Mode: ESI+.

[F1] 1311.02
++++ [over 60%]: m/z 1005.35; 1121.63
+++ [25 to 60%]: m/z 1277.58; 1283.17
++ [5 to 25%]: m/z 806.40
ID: Reads as multiply charged ion. Another ion of the same compound would help confirm this. The spectrum may be mixed. Retention time: 51.0 min. CE 35.

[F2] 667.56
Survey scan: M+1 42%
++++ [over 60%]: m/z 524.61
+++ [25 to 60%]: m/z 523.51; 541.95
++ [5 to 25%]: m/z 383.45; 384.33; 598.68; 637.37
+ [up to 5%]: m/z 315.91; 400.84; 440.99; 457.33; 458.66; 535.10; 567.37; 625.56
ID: Reads as inorganic or metal-containing ion. Retention time: 103.9 min. CE 35.

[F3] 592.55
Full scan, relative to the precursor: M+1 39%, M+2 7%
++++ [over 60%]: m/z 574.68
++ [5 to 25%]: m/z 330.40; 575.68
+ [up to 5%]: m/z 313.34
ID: Reads as inorganic or metal-containing ion. Retention time: 101.2 min. CE 35.

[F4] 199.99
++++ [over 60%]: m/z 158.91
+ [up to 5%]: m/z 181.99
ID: Reads as inorganic or metal-containing ion. Retention time: 27.7 min. CE 35.

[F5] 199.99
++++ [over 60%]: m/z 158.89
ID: Reads as inorganic or metal-containing ion. Retention time: 66.7 min. CE 35.

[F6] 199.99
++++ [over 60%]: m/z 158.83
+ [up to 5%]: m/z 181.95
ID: Reads as inorganic or metal-containing ion. Retention time: 28.6 min. CE 35.

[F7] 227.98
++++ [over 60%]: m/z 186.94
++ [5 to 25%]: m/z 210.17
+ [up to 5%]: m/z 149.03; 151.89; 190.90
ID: Reads as inorganic or metal-containing ion. Retention time: 27.6 min. CE 35.

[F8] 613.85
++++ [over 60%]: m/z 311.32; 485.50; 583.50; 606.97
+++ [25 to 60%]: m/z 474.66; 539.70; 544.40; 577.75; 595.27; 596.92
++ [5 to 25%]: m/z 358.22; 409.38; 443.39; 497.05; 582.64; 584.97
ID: Reads as inorganic or metal-containing ion. Retention time: 61.5 min. CE 35.

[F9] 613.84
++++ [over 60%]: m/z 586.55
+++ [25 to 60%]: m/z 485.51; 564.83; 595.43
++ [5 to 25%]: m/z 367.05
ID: Reads as inorganic or metal-containing ion. Retention time: 60.2 min. CE 35.

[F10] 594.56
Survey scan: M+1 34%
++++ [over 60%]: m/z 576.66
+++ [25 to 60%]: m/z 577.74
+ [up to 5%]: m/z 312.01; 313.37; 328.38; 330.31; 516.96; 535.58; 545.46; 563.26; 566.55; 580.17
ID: Reads as inorganic or metal-containing ion. Retention time: 104.8 min. CE 35.

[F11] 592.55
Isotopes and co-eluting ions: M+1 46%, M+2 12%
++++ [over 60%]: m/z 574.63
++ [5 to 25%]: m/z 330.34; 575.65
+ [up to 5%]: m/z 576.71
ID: Reads as inorganic or metal-containing ion. A better scan would help confirm this. Retention time: 101.2 min. CE 35.

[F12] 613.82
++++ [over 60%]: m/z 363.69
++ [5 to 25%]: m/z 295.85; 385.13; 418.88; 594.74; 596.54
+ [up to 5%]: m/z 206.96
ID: Reads as inorganic or metal-containing ion. Retention time: 55.9 min. CE 35.

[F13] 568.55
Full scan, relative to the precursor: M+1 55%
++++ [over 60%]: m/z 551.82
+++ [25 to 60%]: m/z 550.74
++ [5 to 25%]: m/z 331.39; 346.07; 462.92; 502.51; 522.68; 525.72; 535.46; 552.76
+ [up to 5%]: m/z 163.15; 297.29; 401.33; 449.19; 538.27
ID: Reads as inorganic or metal-containing ion. Retention time: 104.7 min. CE 35.

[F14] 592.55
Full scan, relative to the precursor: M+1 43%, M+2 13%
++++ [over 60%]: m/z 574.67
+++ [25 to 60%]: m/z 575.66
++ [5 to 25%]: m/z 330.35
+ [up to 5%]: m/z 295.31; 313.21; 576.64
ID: Reads as inorganic or metal-containing ion. A better scan would help confirm this. Retention time: 101.3 min. CE 35.

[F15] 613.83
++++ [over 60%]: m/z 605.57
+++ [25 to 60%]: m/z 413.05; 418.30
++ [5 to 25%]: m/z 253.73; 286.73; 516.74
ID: Reads as inorganic or metal-containing ion. Retention time: 59.8 min. CE 35.

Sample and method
Listed for the study as a whole: food metagenome, blank sample
Mass spectrometer: LTQ-FT (Thermo Fisher Scientific)
Run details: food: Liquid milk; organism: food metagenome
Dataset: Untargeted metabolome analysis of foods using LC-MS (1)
